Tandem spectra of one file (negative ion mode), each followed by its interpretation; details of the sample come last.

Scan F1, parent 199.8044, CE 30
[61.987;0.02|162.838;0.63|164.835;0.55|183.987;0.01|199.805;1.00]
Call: Reads as inorganic or metal-containing ion. This scan alone may not settle the call. RT = 0.9 min

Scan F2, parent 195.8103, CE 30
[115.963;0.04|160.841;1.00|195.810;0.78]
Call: Reads as inorganic or metal-containing ion. This scan alone may not settle the call. RT = 0.9 min

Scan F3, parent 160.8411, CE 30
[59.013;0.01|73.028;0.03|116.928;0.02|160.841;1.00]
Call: Reads as inorganic or metal-containing ion. This scan alone may not settle the call. RT = 0.8 min

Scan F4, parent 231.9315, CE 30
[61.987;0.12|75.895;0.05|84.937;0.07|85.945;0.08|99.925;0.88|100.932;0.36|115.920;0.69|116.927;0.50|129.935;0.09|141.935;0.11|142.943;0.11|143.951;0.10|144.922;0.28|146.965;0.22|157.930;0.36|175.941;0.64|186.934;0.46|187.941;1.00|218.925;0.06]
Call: Reads as inorganic or metal-containing ion. RT = 0.8 min

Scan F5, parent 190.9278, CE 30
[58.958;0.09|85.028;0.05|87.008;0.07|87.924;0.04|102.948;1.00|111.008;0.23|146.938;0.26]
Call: Reads as inorganic or metal-containing ion. RT = 0.8 min

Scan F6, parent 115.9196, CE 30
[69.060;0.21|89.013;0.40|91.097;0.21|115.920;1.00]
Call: Reads as inorganic or metal-containing ion. This scan alone may not settle the call. RT = 0.9 min

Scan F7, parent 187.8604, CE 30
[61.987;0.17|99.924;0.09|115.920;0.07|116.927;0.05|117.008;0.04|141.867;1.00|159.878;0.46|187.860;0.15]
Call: Reads as inorganic or metal-containing ion. RT = 0.9 min

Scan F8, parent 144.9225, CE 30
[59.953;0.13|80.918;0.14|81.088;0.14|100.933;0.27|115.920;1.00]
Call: Reads as inorganic or metal-containing ion. RT = 0.8 min

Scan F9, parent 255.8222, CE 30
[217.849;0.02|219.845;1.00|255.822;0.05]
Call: Reads as inorganic or metal-containing ion. This scan alone may not settle the call. RT = 0.9 min

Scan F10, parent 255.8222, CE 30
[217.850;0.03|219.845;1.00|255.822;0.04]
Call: Reads as inorganic or metal-containing ion. This scan alone may not settle the call. RT = 0.9 min

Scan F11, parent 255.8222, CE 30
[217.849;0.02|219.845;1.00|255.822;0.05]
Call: Reads as inorganic or metal-containing ion. This scan alone may not settle the call. RT = 0.8 min

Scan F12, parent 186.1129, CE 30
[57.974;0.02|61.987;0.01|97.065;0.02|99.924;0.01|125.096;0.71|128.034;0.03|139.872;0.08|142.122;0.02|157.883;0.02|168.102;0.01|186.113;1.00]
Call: [M-H]- of C9H17NO3; best candidate, uncertain: 9-amino-9-oxononanoic acid, NC(=O)CCCCCCCC(=O)O. RT = 0.9 min.
Assigned peaks: 186.113: C9H16NO3- precursor; 125.096: C8H13O- loss of CH3NO2
Chance of each structure for C9H17NO3 [M-H]-: 9-amino-9-oxononanoic acid, NC(=O)CCCCCCCC(=O)O (59%); 3-(2-amino-2-oxoethyl)-5-methylhexanoic acid, CC(C)CC(CC(N)=O)CC(=O)O (4%); not listed (37%)

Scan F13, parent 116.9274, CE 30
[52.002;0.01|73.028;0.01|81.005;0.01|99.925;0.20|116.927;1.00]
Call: Reads as inorganic or metal-containing ion. RT = 0.9 min

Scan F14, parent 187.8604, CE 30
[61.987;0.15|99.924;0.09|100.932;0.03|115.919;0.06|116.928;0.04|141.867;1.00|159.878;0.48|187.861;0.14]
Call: Reads as inorganic or metal-containing ion. RT = 0.9 min

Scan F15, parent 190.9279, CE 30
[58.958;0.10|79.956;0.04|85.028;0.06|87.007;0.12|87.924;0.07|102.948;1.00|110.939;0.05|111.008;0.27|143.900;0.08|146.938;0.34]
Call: Reads as inorganic or metal-containing ion. RT = 0.9 min

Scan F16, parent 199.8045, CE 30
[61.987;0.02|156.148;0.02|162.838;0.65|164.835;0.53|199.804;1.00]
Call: Reads as inorganic or metal-containing ion. This scan alone may not settle the call. RT = 0.8 min

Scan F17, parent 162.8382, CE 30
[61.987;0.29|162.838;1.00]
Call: Reads as inorganic or metal-containing ion. This scan alone may not settle the call. RT = 0.8 min

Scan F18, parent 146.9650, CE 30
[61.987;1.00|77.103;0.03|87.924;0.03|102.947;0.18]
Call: Reads as inorganic or metal-containing ion. This scan alone may not settle the call. RT = 0.8 min

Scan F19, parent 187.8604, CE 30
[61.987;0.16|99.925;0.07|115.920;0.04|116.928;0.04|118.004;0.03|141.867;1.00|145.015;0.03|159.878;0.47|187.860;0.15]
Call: Reads as inorganic or metal-containing ion. RT = 0.8 min

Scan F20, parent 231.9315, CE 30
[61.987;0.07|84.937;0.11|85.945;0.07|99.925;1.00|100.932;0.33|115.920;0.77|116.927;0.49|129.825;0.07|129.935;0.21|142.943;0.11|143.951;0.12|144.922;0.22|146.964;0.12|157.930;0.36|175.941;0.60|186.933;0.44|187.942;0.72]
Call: Reads as inorganic or metal-containing ion. RT = 0.9 min

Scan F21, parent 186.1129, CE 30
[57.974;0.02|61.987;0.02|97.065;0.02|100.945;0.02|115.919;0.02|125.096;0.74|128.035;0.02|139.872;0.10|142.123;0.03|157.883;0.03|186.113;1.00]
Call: [M-H]- of C9H17NO3; best candidate, uncertain: 9-amino-9-oxononanoic acid, NC(=O)CCCCCCCC(=O)O. RT = 0.8 min.
Assigned peaks: 186.113: C9H16NO3- precursor; 125.096: C8H13O- loss of CH3NO2
Chance of each structure for C9H17NO3 [M-H]-: 9-amino-9-oxononanoic acid, NC(=O)CCCCCCCC(=O)O (59%); 3-(2-amino-2-oxoethyl)-5-methylhexanoic acid, CC(C)CC(CC(N)=O)CC(=O)O (4%); not listed (37%)

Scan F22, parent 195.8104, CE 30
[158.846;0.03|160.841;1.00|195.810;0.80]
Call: Reads as inorganic or metal-containing ion. RT = 0.8 min

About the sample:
Source: Arabidopsis thaliana
Instrument: Thermo Q Exactive HF hybrid Orbitrap
Sample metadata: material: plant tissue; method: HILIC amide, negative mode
Study: Arabidopsis Nit1 knockout metabolomics
Repository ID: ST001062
